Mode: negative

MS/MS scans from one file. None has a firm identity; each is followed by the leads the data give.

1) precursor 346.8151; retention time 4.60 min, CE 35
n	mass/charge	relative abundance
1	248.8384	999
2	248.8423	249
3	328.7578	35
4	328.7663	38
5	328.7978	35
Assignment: Likely inorganic or metal-containing ion.

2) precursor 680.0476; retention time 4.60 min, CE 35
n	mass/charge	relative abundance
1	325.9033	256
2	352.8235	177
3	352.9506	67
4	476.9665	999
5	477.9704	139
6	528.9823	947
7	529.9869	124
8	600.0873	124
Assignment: Likely inorganic or metal-containing ion.

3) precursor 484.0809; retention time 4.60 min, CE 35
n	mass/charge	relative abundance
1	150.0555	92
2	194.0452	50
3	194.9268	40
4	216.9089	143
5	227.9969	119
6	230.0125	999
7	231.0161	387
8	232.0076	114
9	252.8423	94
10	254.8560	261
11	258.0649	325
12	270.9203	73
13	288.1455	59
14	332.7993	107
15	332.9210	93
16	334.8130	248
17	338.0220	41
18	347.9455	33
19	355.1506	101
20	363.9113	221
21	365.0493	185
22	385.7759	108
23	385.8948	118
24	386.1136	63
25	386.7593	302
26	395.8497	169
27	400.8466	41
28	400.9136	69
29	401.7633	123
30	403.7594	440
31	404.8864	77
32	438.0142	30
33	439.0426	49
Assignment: Likely inorganic or metal-containing ion. This scan alone may not settle the call.
